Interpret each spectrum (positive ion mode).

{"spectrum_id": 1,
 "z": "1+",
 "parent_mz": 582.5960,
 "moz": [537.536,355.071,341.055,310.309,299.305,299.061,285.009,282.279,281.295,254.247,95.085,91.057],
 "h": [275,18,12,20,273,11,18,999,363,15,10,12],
 "assignment": ["C34H69N2O2+ (loss of C2H7N)","","","","C18H39N2O+","","","C18H36NO+","C18H37N2+","","",""]}
ID: [M+NH4]+ of C36H72N2O2; a weak lead is N-[2-(hexadecanoylamino)ethyl]octadecanamide, CCCCCCCCCCCCCCCCCC(=O)NCCNC(=O)CCCCCCCCCCCCCCC or something close to it. Estimated probability 0.65. Observed at 419 s.
Chance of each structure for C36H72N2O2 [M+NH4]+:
N-[2-(hexadecanoylamino)ethyl]octadecanamide, CCCCCCCCCCCCCCCCCC(=O)NCCNC(=O)CCCCCCCCCCCCCCC 0.65
other 0.35

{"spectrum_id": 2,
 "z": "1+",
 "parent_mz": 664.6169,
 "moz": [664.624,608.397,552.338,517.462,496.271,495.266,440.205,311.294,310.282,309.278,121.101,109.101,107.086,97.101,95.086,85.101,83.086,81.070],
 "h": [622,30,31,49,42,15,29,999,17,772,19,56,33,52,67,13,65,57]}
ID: Fragments with one fitting formula: 109.101 C8H13+, 97.101 C7H13+, 95.086 C7H11+, 83.086 C6H11+, 81.070 C6H9+. Observed at 419 s.

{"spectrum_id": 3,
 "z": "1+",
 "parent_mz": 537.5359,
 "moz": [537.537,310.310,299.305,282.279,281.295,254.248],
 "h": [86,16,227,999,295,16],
 "assignment": ["C34H69N2O2+ precursor","","C18H39N2O+","C18H36NO+","C18H37N2+",""]}
ID: [M+H]+ of C34H68N2O2; probably N-[2-(hexadecanoylamino)ethyl]hexadecanamide, CCCCCCCCCCCCCCCC(=O)NCCNC(=O)CCCCCCCCCCCCCCC or a near isomer. Class: Fatty Acyls. Estimated probability 0.73. Observed at 421 s.
Chance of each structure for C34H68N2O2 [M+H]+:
N-[2-(hexadecanoylamino)ethyl]hexadecanamide, CCCCCCCCCCCCCCCC(=O)NCCNC(=O)CCCCCCCCCCCCCCC 0.73
2-hexyl-N-[2-(2-hexyldecanoylamino)ethyl]decanamide, CCCCCCCCC(CCCCCC)C(=O)NCCNC(=O)C(CCCCCC)CCCCCCCC 0.04
other 0.23

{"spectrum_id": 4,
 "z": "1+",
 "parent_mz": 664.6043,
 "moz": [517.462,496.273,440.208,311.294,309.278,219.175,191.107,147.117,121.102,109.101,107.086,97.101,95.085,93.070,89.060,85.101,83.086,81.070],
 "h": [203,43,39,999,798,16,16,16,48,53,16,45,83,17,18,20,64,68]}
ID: Ranked ion formulas (unconfirmed): C45H78NO2+, score 0.66. Top candidate: [M+NH4]+ of C45H74O2. Under C45H78NO2+: main product ions: 311.294 C20H39O2+, 309.278 C20H37O2+, 121.102 C9H13+, 109.101 C8H13+, 97.101 C7H13+, 95.085 C7H11+, 83.086 C6H11+, 81.070 C6H9+. Observed at 422 s.

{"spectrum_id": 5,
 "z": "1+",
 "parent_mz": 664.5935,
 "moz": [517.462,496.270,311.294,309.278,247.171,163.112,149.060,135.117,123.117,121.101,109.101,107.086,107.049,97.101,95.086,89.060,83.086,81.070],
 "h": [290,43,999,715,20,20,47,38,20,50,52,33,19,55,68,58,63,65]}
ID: Fragments with one fitting formula: 109.101 C8H13+, 97.101 C7H13+, 95.086 C7H11+, 89.060 C4H9O2+, 83.086 C6H11+, 81.070 C6H9+. Ranked ion formulas (unconfirmed): C41H78NO5+, score 0.26. Observed at 424 s.

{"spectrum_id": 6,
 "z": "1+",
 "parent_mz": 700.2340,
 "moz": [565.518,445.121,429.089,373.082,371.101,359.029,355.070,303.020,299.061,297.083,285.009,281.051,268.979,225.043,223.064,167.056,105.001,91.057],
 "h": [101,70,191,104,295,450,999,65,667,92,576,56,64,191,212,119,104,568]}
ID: Likely siloxane background ion. Estimated probability 0.95. Observed at 425 s.

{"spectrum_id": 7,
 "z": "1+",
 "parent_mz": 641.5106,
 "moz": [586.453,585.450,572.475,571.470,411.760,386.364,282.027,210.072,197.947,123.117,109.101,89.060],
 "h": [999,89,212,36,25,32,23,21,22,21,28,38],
 "assignment": ["","C35H62NaO5+ (loss of C4H8)","","","","","","","","","",""]}
ID: C39H70NaO5+; most likely C39H70O5 as [M+Na]+. No structure assigned. This ion alone may not settle the call. Estimated probability 0.81. Observed at 425 s.

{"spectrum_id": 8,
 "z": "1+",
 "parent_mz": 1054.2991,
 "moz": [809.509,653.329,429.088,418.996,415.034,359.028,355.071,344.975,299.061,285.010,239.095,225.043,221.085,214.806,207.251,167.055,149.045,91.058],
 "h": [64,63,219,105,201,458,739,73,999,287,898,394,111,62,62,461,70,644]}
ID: Likely siloxane background ion. Estimated probability 0.95. Observed at 426 s.

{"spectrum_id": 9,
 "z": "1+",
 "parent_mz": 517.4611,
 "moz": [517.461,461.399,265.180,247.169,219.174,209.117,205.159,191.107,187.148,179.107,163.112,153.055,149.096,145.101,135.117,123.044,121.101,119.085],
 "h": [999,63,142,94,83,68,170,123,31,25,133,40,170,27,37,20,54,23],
 "assignment": ["C34H61O3+ precursor","C30H53O3+ (loss of C4H8)","C16H25O3+","C16H23O2+","C15H23O+","C12H17O3+","C14H21O+","C12H15O2+","C14H19+","C11H15O2+","C11H15O+","C8H9O3+","C10H13O+","C11H13+","C10H15+","C7H7O2+","C9H13+","C9H11+"]}
ID: Best ion formula, uncertain: C34H61O3+. Estimated probability 0.51. Observed at 427 s.

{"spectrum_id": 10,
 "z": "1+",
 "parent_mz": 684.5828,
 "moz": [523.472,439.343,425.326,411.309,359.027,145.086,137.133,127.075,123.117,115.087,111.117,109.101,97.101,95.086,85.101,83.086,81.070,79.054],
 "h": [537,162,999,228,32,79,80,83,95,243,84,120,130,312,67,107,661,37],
 "assignment": ["C33H63O4+","C26H47O5+","C25H45O5+","C24H43O5+","","C7H13O3+","C10H17+","C7H11O2+","C9H15+","","C8H15+","C8H13+","C7H13+","C7H11+","C6H13+","C6H11+","C6H9+",""]}
ID: Best ion formula, uncertain: C40H78NO7+. Observed at 427 s.

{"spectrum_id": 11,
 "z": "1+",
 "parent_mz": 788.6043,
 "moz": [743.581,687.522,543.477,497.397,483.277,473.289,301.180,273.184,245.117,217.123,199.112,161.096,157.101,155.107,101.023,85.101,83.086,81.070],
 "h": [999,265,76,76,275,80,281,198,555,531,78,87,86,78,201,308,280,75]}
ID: Precursor loses CH3NO to 743.581. Fragments with one fitting formula: 157.101 C12H13+, 101.023 C4H5O3+, 85.101 C6H13+, 83.086 C6H11+, 81.070 C6H9+. Observed at 429 s.

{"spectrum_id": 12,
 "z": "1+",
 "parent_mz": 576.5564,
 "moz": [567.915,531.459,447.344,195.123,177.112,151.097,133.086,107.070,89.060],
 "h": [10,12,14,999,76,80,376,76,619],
 "assignment": ["","","","C8H19O5+","","C6H15O4+","","C4H11O3+",""]}
ID: C34H74NO5+; most likely C34H70O5 as [M+NH4]+. No structure assigned. Estimated probability 0.87. Observed at 430 s.
Chance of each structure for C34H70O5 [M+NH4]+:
CCCCCCCCCCCCCCCCCCCCCCCCCCOCCOCCOCCOCCO (in silico) 0.17
CCCCCCCCCCCCCOCCOCCOCCOCCOCCCCCCCCCCCCC 0.07
other 0.76

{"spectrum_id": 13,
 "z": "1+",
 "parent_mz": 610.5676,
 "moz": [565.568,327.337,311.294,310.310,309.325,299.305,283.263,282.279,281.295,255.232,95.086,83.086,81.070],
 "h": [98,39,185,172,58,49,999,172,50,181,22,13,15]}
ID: Ranked ion formulas (unconfirmed): C40H72N3O+, score 0.23. Observed at 433 s.

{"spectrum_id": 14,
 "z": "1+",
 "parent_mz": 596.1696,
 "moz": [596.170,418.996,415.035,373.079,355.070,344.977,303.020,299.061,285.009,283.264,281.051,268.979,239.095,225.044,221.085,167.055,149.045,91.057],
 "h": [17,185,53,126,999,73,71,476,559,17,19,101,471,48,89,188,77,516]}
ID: Likely siloxane background ion. Estimated probability 0.95. Observed at 433 s.

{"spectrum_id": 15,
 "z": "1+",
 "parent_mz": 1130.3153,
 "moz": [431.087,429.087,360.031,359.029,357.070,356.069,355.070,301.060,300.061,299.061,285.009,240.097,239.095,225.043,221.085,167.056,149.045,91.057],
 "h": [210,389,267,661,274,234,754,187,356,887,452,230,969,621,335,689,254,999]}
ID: Likely siloxane background ion. Estimated probability 0.95. Observed at 434 s.

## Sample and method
Instrument: Q-Exactive
Study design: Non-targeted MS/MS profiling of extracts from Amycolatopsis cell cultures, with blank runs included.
Run type: blank
Method: Q-Exactive LC-MS/MS
Project: Amycolatopsis Extracts
Repository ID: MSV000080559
